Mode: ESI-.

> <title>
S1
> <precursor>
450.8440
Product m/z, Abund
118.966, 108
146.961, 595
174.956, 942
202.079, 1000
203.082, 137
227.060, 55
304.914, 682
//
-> Likely inorganic or metal-containing ion. Observed at 2.6 min. Energy setting: 40.

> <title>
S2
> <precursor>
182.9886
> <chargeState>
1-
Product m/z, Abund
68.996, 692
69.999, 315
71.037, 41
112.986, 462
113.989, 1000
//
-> Tentative composition C3HF6O2-. Much of the strong signal is not assigned to this ion. Observed at 2.6 min. Energy setting: 40.

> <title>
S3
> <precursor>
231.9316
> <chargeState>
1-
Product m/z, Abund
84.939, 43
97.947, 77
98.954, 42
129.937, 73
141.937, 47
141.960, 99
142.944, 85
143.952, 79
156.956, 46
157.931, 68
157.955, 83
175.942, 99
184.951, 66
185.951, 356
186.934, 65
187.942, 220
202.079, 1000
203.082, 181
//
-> Likely inorganic or metal-containing ion. Observed at 2.9 min. Energy setting: 40.

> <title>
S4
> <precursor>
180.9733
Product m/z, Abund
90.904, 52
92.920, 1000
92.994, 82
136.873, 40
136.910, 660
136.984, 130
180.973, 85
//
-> Likely inorganic or metal-containing ion. The spectrum may be mixed. Observed at 2.6 min. Energy setting: 40.

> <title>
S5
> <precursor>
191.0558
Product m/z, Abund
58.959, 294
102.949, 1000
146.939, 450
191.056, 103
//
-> Tentative composition C7H11O6-. This spectrum alone may not be enough to confirm it. Much of the strong signal is not assigned to this ion. The spectrum may be mixed. Observed at 2.9 min. Energy setting: 40.

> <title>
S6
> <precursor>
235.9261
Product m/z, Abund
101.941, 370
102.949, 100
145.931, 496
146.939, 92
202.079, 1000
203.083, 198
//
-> Likely inorganic or metal-containing ion. Observed at 3.0 min. Energy setting: 40.

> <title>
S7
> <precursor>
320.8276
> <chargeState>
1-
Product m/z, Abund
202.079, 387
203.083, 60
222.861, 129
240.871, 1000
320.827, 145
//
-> Likely inorganic or metal-containing ion. Observed at 2.5 min. Energy setting: 40.

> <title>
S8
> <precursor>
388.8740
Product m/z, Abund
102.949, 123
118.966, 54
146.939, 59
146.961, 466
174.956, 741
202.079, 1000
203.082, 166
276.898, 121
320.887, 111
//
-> Likely inorganic or metal-containing ion. Observed at 2.6 min. Energy setting: 40.

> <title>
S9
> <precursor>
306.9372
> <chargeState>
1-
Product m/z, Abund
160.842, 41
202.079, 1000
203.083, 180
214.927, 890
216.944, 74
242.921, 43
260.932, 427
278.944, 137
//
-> Likely inorganic or metal-containing ion. Observed at 3.0 min. Energy setting: 40.

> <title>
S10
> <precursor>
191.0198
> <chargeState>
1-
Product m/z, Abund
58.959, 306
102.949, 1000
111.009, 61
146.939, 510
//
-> Ion formula C6H7O7-; adduct and structure open. Much of the strong signal is not assigned to this ion. The spectrum may be mixed. Observed at 2.8 min. Energy setting: 40.

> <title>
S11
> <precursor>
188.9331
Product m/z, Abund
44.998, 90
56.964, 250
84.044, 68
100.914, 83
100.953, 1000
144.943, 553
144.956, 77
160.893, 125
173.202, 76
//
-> Likely inorganic or metal-containing ion. Observed at 2.9 min. Energy setting: 40.

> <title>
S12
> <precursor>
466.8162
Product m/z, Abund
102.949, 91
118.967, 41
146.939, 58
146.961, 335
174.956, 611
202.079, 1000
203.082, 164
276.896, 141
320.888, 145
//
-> Likely inorganic or metal-containing ion. Observed at 2.6 min. Energy setting: 40.

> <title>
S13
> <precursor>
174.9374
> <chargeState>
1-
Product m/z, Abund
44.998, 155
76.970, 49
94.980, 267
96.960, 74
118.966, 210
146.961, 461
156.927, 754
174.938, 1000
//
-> Likely inorganic or metal-containing ion. Observed at 2.5 min. Energy setting: 40.

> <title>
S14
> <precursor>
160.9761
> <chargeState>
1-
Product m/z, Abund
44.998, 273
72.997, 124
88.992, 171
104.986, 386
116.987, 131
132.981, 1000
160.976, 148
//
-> Likely inorganic or metal-containing ion. Observed at 2.5 min. Energy setting: 40.

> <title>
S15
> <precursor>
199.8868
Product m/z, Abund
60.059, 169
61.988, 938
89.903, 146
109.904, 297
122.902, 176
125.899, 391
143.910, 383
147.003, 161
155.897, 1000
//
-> Likely inorganic or metal-containing ion. Observed at 2.6 min. Energy setting: 40.

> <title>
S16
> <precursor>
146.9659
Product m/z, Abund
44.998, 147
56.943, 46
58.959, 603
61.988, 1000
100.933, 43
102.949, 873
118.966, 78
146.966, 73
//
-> Likely inorganic or metal-containing ion. The spectrum may be mixed. Observed at 2.7 min. Energy setting: 40.

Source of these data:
Instrument: Thermo Orbitrap Exploris 240
Preparation in this study: Frozen ground tissue extracted with biphasic MTBE/water/acetonitrile; aqueous phase analysed by HILIC ( BEH) on Orbitrap Exploris 240, negative mode; MS/MS on pooled samples.
Run type: pooled QC
Run details: chromatography: HILIC; Acquity BEH (50 mm length × 2.1 mm i.d. 1.7 µm particle size); material: Plant; tissue factor: Pooled Sample; treatment factor: No Treatment
Study: Untargeted analysis of Gastrolobium bilobum
